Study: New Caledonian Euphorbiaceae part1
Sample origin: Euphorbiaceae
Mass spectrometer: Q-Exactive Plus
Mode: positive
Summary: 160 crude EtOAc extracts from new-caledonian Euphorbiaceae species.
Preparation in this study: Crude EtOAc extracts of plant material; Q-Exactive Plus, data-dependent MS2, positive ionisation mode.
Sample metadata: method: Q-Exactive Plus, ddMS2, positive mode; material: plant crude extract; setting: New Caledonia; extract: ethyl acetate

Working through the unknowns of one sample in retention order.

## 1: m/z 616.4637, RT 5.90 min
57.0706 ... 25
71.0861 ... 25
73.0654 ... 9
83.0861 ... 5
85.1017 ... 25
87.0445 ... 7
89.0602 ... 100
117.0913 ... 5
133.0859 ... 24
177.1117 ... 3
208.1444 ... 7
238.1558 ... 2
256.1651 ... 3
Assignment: By mass alone: 89.0602 C4H9O2+, 87.0445 C4H7O2+, 85.1017 C6H13+, 73.0654 C4H9O+, 71.0861 C5H11+, 57.0706 C4H9+. Formula: undetermined. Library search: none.

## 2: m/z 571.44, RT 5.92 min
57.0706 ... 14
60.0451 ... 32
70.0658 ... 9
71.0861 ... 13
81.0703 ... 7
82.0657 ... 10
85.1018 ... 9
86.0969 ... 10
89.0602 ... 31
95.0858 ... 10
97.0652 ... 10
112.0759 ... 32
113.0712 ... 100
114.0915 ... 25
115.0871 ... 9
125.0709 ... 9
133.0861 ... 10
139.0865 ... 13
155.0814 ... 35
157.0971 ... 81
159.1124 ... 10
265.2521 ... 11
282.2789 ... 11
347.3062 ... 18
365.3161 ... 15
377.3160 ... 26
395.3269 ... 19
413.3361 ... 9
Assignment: By mass alone: 133.0861 C6H13O3+, 115.0871 C5H11N2O+, 114.0915 C6H12NO+, 113.0712 C5H9N2O+, 112.0759 C6H10NO+, 97.0652 C6H9O+, 95.0858 C7H11+, 89.0602 C4H9O2+, 86.0969 C5H12N+, 85.1018 C6H13+, 82.0657 C5H8N+, 81.0703 C6H9+, 71.0861 C5H11+, 70.0658 C4H8N+, 60.0451 C2H6NO+, 57.0706 C4H9+. Formula: undetermined. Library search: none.

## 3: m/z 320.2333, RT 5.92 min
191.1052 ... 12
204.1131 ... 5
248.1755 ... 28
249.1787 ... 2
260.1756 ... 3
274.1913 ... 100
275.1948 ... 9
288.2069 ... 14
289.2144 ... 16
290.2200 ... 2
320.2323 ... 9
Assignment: Formula: undetermined. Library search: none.

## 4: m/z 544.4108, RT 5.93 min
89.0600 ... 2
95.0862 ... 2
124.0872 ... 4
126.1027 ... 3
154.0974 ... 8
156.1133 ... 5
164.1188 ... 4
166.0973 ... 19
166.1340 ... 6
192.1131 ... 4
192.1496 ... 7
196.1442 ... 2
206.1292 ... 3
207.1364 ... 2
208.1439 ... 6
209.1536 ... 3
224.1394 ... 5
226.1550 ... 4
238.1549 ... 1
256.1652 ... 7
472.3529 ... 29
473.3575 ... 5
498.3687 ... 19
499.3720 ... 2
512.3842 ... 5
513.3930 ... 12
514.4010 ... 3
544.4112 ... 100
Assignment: By mass alone: 166.1340 C9H16N3+, 166.0973 C8H12N3O+, 156.1133 C7H14N3O+, 154.0974 C7H12N3O+, 126.1027 C6H12N3+, 124.0872 C6H10N3+, 95.0862 C7H11+, 89.0600 C4H9O2+. Formula: undetermined. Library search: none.

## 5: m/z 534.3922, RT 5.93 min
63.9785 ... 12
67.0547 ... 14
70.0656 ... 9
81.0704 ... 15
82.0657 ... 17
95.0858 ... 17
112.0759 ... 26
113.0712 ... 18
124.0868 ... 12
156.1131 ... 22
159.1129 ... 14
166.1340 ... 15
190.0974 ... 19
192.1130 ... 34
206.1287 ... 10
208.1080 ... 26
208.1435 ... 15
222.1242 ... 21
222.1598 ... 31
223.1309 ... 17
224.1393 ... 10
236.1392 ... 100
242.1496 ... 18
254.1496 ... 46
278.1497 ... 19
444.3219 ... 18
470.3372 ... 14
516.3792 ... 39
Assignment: By mass alone: 166.1340 C9H16N3+, 159.1129 C7H15N2O2+, 156.1131 C7H14N3O+, 124.0868 C6H10N3+, 113.0712 C5H9N2O+, 112.0759 C6H10NO+, 95.0858 C7H11+, 82.0657 C5H8N+, 81.0704 C6H9+, 70.0656 C4H8N+, 67.0547 C5H7+. Formula: undetermined. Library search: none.

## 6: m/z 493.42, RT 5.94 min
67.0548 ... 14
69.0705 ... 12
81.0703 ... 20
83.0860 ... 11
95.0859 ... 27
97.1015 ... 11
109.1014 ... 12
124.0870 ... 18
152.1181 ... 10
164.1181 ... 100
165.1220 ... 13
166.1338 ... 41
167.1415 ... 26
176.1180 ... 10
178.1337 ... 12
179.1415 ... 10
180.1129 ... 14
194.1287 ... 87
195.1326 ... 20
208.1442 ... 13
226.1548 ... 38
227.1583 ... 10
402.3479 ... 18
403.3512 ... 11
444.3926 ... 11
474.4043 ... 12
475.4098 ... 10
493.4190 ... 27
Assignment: By mass alone: 166.1338 C9H16N3+, 164.1181 C9H14N3+, 152.1181 C8H14N3+, 124.0870 C6H10N3+, 109.1014 C8H13+, 97.1015 C7H13+, 95.0859 C7H11+, 83.0860 C6H11+, 81.0703 C6H9+, 69.0705 C5H9+, 67.0548 C5H7+. Formula: undetermined. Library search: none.

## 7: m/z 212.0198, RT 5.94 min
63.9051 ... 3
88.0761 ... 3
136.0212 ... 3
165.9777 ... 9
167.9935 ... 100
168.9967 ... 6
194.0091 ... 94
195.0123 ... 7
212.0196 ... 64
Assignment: Formula: undetermined. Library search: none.

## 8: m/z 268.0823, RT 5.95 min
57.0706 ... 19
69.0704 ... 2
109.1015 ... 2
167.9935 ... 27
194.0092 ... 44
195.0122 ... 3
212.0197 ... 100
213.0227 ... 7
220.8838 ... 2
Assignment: By mass alone: 57.0706 C4H9+. Formula: undetermined. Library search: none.

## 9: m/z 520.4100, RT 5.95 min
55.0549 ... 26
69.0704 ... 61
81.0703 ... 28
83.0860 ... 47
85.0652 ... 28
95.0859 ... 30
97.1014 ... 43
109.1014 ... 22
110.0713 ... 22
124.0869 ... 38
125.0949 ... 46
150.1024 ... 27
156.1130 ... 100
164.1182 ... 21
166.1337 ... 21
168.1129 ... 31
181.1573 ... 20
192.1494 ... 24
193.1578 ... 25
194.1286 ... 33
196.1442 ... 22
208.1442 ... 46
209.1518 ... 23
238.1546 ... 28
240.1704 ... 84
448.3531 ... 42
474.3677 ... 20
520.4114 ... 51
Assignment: By mass alone: 168.1129 C8H14N3O+, 166.1337 C9H16N3+, 164.1182 C9H14N3+, 156.1130 C7H14N3O+, 150.1024 C8H12N3+, 124.0869 C6H10N3+, 110.0713 C5H8N3+, 109.1014 C8H13+, 97.1014 C7H13+, 95.0859 C7H11+, 85.0652 C5H9O+, 83.0860 C6H11+, 81.0703 C6H9+, 69.0704 C5H9+, 55.0549 C4H7+. Formula: undetermined. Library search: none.

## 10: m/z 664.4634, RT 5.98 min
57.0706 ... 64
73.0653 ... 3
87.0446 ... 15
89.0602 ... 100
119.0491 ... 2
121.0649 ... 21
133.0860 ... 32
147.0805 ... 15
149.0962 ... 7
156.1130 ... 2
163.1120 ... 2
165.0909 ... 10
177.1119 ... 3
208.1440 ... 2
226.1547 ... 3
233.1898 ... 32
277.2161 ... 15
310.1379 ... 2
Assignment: By mass alone: 149.0962 C10H13O+, 133.0860 C6H13O3+, 121.0649 C8H9O+, 89.0602 C4H9O2+, 87.0446 C4H7O2+, 57.0706 C4H9+. Formula: undetermined. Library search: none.

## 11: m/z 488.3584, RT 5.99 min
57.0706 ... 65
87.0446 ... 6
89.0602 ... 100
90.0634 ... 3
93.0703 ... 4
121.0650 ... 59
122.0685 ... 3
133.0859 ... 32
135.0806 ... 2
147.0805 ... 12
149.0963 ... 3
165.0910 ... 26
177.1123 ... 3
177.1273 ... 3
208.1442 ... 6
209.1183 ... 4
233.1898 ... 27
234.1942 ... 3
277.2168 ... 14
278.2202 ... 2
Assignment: By mass alone: 121.0650 C8H9O+, 89.0602 C4H9O2+, 87.0446 C4H7O2+, 57.0706 C4H9+. Formula: undetermined. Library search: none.

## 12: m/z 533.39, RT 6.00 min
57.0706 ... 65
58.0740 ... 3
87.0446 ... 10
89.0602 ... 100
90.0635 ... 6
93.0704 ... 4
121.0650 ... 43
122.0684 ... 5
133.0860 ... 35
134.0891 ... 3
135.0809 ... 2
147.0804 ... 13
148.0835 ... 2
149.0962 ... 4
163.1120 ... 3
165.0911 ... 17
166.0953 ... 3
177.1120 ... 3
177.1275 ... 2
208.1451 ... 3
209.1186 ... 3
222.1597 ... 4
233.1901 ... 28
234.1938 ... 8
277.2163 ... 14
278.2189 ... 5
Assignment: [M+NH4]+ of C28H50O8; best candidate, uncertain: CC(C)(C)CC(C)(C)c1ccc(OCCOCCOCCOCCOCCOCCOCCO)cc1. The selected precursor is its M+1 isotope peak.

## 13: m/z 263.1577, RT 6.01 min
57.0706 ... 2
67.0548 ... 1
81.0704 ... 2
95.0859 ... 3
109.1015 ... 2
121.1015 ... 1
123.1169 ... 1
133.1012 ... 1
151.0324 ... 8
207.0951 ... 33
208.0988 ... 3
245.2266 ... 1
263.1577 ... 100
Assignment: By mass alone: 109.1015 C8H13+, 95.0859 C7H11+, 81.0704 C6H9+, 57.0706 C4H9+. Formula: undetermined. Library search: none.

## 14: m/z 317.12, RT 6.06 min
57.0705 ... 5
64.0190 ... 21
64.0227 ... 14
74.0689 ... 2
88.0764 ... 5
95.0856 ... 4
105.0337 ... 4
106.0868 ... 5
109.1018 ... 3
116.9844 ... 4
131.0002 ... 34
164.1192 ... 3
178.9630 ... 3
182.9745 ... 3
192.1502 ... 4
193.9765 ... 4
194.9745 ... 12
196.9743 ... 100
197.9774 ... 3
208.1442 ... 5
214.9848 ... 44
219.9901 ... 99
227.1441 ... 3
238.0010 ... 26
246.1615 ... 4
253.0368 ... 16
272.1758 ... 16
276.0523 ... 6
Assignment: By mass alone: 106.0868 C4H12NO2+, 88.0764 C4H10NO+, 64.0190 C4H2N+. Formula: undetermined. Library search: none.

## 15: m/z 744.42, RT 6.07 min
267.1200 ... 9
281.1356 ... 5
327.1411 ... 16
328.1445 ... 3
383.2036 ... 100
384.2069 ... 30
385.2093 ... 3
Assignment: Formula: undetermined. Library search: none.

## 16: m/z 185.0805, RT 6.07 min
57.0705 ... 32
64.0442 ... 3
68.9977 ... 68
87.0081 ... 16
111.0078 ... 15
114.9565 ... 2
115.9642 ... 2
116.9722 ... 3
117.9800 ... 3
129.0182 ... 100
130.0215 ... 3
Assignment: By mass alone: 111.0078 C5H3O3+, 87.0081 C3H3O3+, 57.0705 C4H9+. Formula: undetermined. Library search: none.

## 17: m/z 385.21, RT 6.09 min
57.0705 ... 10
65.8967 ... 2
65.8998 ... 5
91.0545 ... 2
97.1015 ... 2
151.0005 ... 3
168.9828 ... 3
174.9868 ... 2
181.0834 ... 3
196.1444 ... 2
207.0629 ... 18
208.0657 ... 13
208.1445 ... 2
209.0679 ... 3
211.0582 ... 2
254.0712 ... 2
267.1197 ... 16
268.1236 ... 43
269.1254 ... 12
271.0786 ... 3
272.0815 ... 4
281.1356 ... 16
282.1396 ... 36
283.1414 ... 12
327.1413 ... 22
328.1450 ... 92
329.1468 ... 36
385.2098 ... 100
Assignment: Best ion formula, uncertain: C18H32NaO7+. The selected precursor is its M+2 isotope peak.

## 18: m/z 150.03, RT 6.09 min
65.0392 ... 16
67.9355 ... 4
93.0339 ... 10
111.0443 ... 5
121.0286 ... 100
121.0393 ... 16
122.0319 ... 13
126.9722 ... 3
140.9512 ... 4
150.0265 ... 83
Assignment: By mass alone: 93.0339 C6H5O+. Formula: undetermined. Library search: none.

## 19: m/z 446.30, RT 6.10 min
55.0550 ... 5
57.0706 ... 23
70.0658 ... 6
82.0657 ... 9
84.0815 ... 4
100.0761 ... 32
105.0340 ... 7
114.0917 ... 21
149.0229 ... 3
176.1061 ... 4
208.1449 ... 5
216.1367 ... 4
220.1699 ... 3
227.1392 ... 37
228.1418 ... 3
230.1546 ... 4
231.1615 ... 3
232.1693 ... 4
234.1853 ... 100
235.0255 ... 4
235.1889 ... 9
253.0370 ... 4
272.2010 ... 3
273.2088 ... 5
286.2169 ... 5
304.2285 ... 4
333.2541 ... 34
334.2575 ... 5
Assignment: By mass alone: 114.0917 C6H12NO+, 100.0761 C5H10NO+, 82.0657 C5H8N+, 70.0658 C4H8N+, 57.0706 C4H9+, 55.0550 C4H7+. Formula: undetermined. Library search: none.
